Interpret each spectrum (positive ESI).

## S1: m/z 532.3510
83.086:38 85.102:155[C6H13+] 89.060:999[C4H9O2+] 90.063:46 97.102:50[C7H13+] 133.086:593 134.089:39 151.096:50[C6H15O4+] 177.112:126[C8H17O4+] 195.122:33 239.149:249[C10H23O6+] 285.278:61[C18H37O2+] 435.368:806[C24H51O6+ (loss of H3NO3S)] 436.371:260
Interpretation: [M+NH4]+ of C24H50O9S; a weak lead is CCCCCCCCCCCCCCOCCOCCOCCOCCOCCOS(=O)(=O)O or something close to it. Estimated probability 0.59. Retention time: 363 s.
Possible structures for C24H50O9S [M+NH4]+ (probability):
- CCCCCCCCCCCCCCOCCOCCOCCOCCOCCOS(=O)(=O)O, p=59%
- none of these, p=41%

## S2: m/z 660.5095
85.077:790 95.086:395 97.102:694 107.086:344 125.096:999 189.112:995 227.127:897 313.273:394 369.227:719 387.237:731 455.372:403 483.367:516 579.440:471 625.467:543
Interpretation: By mass alone: 107.086 C8H11+, 97.102 C7H13+, 95.086 C7H11+, 85.077 C4H9N2+. Retention time: 363 s.

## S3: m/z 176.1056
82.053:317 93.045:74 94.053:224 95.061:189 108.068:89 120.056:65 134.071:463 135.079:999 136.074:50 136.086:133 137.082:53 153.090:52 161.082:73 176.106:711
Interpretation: By mass alone: 137.082 C6H9N4+, 134.071 C7H8N3+, 120.056 C6H6N3+. Retention time: 363 s.

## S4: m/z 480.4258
85.102:181[C6H13+] 89.060:999 97.102:59[C7H13+] 133.086:666 177.112:174 239.149:241[C10H23O6+] 283.175:143 285.279:57 312.298:81 435.368:486[C24H51O6+ (loss of C2H7N)] 436.371:149 447.346:52 465.379:108 480.425:218[C26H58NO6+ (precursor)]
Interpretation: [M+NH4]+ of C26H54O6; a weak lead is 2-[2-[2-[2-(2-hexadecoxyethoxy)ethoxy]ethoxy]ethoxy]ethanol, CCCCCCCCCCCCCCCCOCCOCCOCCOCCOCCO or something close to it. Estimated probability 0.57. Retention time: 363 s.
Possible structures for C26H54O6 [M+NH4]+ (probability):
- 2-[2-[2-[2-(2-hexadecoxyethoxy)ethoxy]ethoxy]ethoxy]ethanol, CCCCCCCCCCCCCCCCOCCOCCOCCOCCOCCO, p=57%
- none of these, p=43%

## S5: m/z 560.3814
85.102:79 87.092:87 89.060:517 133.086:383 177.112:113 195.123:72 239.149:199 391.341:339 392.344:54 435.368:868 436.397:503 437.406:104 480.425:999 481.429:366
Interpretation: Neutral losses: SO3 to 480.425. By mass alone: 89.060 C4H9O2+, 87.092 C4H11N2+, 85.102 C6H13+. Possible markers: 89.060 (polyethylene glycol unit). Retention time: 364 s.

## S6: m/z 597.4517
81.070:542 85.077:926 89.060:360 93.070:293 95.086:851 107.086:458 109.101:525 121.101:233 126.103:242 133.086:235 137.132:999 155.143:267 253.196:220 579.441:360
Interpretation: Neutral losses: H2O to 579.441. By mass alone: 155.143 C10H19O+, 137.132 C10H17+, 126.103 C6H12N3+, 109.101 C8H13+, 107.086 C8H11+, 95.086 C7H11+, 93.070 C7H9+, 89.060 C4H9O2+, 85.077 C4H9N2+, 81.070 C6H9+. Possible markers: 89.060 (polyethylene glycol unit). Retention time: 364 s.

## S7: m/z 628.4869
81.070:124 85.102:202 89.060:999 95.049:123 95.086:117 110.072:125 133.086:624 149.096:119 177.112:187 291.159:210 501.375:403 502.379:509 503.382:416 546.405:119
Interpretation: By mass alone: 95.086 C7H11+, 95.049 C6H7O+, 89.060 C4H9O2+, 85.102 C6H13+, 81.070 C6H9+. Possible markers: 89.060 (polyethylene glycol unit). Retention time: 364 s.

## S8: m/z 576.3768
83.086:41[C6H11+] 85.102:170[C6H13+] 89.060:999[C4H9O2+] 90.064:43 97.102:51[C7H13+] 133.086:568 134.089:40 177.112:194[C8H17O4+] 283.175:190[C12H27O7+] 285.278:95[C18H37O2+] 329.304:46[C20H41O3+] 479.394:656[C26H55O7+ (loss of H3NO3S)] 480.397:230 496.420:90
Interpretation: [M+NH4]+ of C26H54O10S; a weak lead is CCCCCCCCCCCCCCOCCOCCOCCOCCOCCOCCOS(=O)(=O)O or something close to it. Likely class: Organic sulfuric acids and derivatives. Estimated probability 0.54. Retention time: 364 s.
Possible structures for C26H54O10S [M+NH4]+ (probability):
- CCCCCCCCCCCCCCOCCOCCOCCOCCOCCOCCOS(=O)(=O)O, p=54%
- none of these, p=46%

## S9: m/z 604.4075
85.077:79 85.101:62[C6H13+] 89.060:439[C4H9O2+] 133.086:356 177.112:136[C8H17O4+] 283.175:131[C12H27O7+] 285.278:74[C18H37O2+] 435.368:164[C24H51O6+] 479.394:568[C26H55O7+] 480.429:341 481.432:68 524.451:999 525.455:378 526.458:55
Interpretation: Best ion formula, uncertain: C28H62NO10S+. The call may need more than this one scan. Estimated probability 0.62. Retention time: 365 s.
Possible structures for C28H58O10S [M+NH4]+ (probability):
- CCCCCCCCCCCCCCCCOCCOCCOCCOCCOCCOCCOS(=O)(=O)O, p=36%
- none of these, p=64%

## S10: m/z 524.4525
85.102:211[C6H13+] 89.060:999 97.101:59[C7H13+] 117.091:59[C6H13O2+] 133.086:747 177.112:230 283.175:187[C12H27O7+] 285.278:73[C18H37O2+] 312.298:66 327.200:94 479.394:331[C26H55O7+ (loss of C2H7N)] 480.396:123 509.404:118 524.455:318[C28H62NO7+ (precursor)]
Interpretation: C28H62NO7+; most likely C28H58O7 as [M+NH4]+. No structure assigned. Estimated probability 0.85. Retention time: 365 s.
Possible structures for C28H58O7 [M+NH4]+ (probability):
- CCCCCCCCCCCCCCCCOCCOCCOCCOCCOCCOCCO, p=50%
- none of these, p=50%

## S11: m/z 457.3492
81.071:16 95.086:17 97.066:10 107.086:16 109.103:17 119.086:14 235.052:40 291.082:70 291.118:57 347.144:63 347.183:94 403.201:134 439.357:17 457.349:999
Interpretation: The ion is C24H50NaO6+. This ion alone may not settle the call. Retention time: 365 s.

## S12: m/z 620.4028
85.102:166[C6H13+] 89.060:999[C4H9O2+] 97.102:65[C7H13+] 117.091:61[C6H13O2+] 133.086:641 177.112:212[C8H17O4+] 285.278:100[C18H37O2+] 327.201:123[C14H31O8+] 329.305:64[C20H41O3+] 457.349:66 523.420:470[C28H59O8+ (loss of H3NO3S)] 524.424:187 540.447:153 541.449:63
Interpretation: Likely CCCCCCCCCCCCCCOCCOCCOCCOCCOCCOCCOCCOS(=O)(=O)O or a close isomer (C28H58O11S, [M+NH4]+). Likely class: Organic sulfuric acids and derivatives. Estimated probability 0.71. Retention time: 365 s.
Possible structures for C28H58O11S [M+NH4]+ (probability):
- CCCCCCCCCCCCCCOCCOCCOCCOCCOCCOCCOCCOS(=O)(=O)O, p=71%
- none of these, p=29%

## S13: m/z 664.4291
85.102:166[C6H13+] 89.060:999[C4H9O2+] 133.086:614 177.112:214[C8H17O4+] 383.140:92 439.203:133 495.265:200 496.269:159 501.375:98 551.327:94[C27H51O9S+] 552.331:90 567.446:347[C30H63O9+ (loss of H3NO3S)] 568.450:150 584.473:204
Interpretation: C30H66NO12S+; most likely C30H62O12S as [M+NH4]+. No structure assigned. Estimated probability 0.90. Retention time: 365 s.
Possible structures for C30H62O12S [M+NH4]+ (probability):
- CCCCCCCCCCCCCCOCCOCCOCCOCCOCCOCCOCCOCCOS(=O)(=O)O, p=50%
- none of these, p=50%

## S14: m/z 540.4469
85.102:175[C6H13+] 87.045:56[C4H7O2+] 89.060:999 90.064:49 97.102:49[C7H13+] 117.091:58[C6H13O2+] 133.086:565 134.089:44 177.112:185 285.278:63[C18H37O2+] 327.201:84[C14H31O8+] 329.305:50 523.420:135[C28H59O8+ (loss of NH3)] 524.423:56
Interpretation: [M+NH4]+ of C28H58O8; a weak lead is CCCCCCCCCCCCCCOCCOCCOCCOCCOCCOCCOCCO or something close to it. Likely class: Organooxygen compounds. Estimated probability 0.53. Retention time: 365 s.
Possible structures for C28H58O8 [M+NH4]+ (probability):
- CCCCCCCCCCCCCCOCCOCCOCCOCCOCCOCCOCCO, p=53%
- none of these, p=47%

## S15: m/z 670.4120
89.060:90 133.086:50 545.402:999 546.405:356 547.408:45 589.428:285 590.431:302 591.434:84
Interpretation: By mass alone: 89.060 C4H9O2+. Retention time: 366 s.

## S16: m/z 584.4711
85.102:175[C6H13+] 89.060:999[C4H9O2+] 117.091:72[C6H13O2+] 133.086:582 149.096:84 167.107:79[C10H15O2+] 177.112:190[C8H17O4+] 183.102:74[C10H15O3+] 195.102:62[C11H15O3+] 275.163:59[C17H23O3+] 285.278:59[C18H37O2+] 293.175:131[C17H25O4+] 371.227:59[C16H35O9+] 567.446:91[C30H63O9+ (loss of NH3)]
Interpretation: [M+NH4]+ of C30H62O9; a weak lead is CCCCCCCCCCCCCCOCCOCCOCCOCCOCCOCCOCCOCCO or something close to it. Estimated probability 0.61. Retention time: 366 s.
Possible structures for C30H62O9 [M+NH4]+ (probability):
- CCCCCCCCCCCCCCOCCOCCOCCOCCOCCOCCOCCOCCO, p=61%
- none of these, p=39%

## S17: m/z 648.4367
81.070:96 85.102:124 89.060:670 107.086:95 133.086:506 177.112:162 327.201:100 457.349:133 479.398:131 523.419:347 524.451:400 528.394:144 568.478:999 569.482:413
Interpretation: By mass alone: 107.086 C8H11+, 89.060 C4H9O2+, 85.102 C6H13+, 81.070 C6H9+. Possible markers: 89.060 (polyethylene glycol unit). Retention time: 366 s.

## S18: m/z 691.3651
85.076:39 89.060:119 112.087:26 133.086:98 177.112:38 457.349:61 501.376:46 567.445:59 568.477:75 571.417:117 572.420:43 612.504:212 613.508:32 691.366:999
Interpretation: By mass alone: 112.087 C5H10N3+, 89.060 C4H9O2+, 85.076 C4H9N2+. Possible markers: 89.060 (polyethylene glycol unit). Retention time: 366 s.

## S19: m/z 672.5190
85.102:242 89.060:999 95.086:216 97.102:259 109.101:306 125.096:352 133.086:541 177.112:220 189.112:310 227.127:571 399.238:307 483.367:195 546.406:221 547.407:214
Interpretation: By mass alone: 109.101 C8H13+, 97.102 C7H13+, 95.086 C7H11+, 89.060 C4H9O2+, 85.102 C6H13+. Possible markers: 89.060 (polyethylene glycol unit). Retention time: 367 s.

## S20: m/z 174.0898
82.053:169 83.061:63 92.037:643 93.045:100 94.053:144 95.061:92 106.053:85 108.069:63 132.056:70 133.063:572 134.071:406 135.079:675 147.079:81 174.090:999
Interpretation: Neutral losses: HCN to 147.079. By mass alone: 134.071 C7H8N3+, 132.056 C7H6N3+, 95.061 C5H7N2+. Retention time: 367 s.

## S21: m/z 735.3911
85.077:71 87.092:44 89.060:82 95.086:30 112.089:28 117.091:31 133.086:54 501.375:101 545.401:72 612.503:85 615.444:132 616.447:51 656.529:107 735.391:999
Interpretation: By mass alone: 117.091 C6H13O2+, 95.086 C7H11+, 89.060 C4H9O2+, 87.092 C4H11N2+, 85.077 C4H9N2+. Possible markers: 89.060 (polyethylene glycol unit). Retention time: 367 s.

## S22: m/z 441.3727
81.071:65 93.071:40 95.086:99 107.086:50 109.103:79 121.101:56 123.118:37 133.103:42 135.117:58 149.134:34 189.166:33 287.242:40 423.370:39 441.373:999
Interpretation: The ion is C30H49O2+. A better scan would help confirm this. Retention time: 368 s.

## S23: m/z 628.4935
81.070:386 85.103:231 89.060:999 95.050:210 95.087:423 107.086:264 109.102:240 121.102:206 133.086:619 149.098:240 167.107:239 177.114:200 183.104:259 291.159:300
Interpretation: By mass alone: 109.102 C8H13+, 107.086 C8H11+, 95.050 C6H7O+, 89.060 C4H9O2+, 81.070 C6H9+. Possible markers: 89.060 (polyethylene glycol unit). Retention time: 370 s.

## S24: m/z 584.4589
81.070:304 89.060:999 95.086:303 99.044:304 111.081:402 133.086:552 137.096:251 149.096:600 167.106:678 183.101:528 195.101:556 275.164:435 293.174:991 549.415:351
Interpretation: By mass alone: 137.096 C9H13O+, 111.081 C7H11O+, 99.044 C5H7O2+, 95.086 C7H11+, 89.060 C4H9O2+, 81.070 C6H9+. Possible markers: 89.060 (polyethylene glycol unit). Retention time: 370 s.

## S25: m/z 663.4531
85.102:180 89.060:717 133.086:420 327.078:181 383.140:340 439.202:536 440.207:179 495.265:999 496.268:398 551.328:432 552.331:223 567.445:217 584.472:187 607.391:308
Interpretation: C42H64O4P+; most likely C42H63O4P as [M+H]+. No structure assigned. Retention time: 371 s.

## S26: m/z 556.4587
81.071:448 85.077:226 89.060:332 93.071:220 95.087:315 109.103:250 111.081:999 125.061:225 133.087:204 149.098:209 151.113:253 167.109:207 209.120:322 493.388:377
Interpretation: Best ion formula, uncertain: C32H62NO6+. The call may need more than this one scan. Retention time: 371 s.

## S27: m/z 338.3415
81.070:384[C6H9+] 83.086:644[C6H11+] 85.102:210 95.086:501[C7H11+] 97.102:621[C7H13+] 100.076:209[C5H10NO+] 109.103:286 111.118:282 114.092:240[C6H12NO+] 121.103:300 135.119:322 303.304:341[C22H39+ (loss of H2O + NH3)] 321.314:413[C22H41O+ (loss of NH3)] 338.341:999[C22H44NO+ (precursor)]
Interpretation: C22H44NO+; most likely C22H43NO as [M+H]+. No structure assigned. Estimated probability 0.97. Retention time: 372 s.

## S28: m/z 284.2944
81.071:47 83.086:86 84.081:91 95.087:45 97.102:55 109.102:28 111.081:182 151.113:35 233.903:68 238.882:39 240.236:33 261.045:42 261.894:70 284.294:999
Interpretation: C18H38NO+; most likely C18H37NO as [M+H]+. No structure assigned. Retention time: 373 s.

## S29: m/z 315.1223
105.034:195[C7H5O+] 149.060:999[C9H9O2+] 150.063:124
Interpretation: [M+H]+ of C18H18O5; best candidate, uncertain: Diethylene glycol dibenzoate, O=C(OCCOCCOC(=O)c1ccccc1)c1ccccc1. Estimated probability 0.57. Retention time: 373 s.
Possible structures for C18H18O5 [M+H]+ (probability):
- Diethylene glycol dibenzoate, O=C(OCCOCCOC(=O)c1ccccc1)c1ccccc1, p=57%
- none of these, p=43%

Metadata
Source given for the study: drinking fountain
MS platform: Q Exactive
Preparation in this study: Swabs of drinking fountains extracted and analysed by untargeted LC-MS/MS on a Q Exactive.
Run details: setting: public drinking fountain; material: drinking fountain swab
Study: Wide MS Course Human Habitat Group 5
Tags: Metabolomics, Meta-metabolimcs
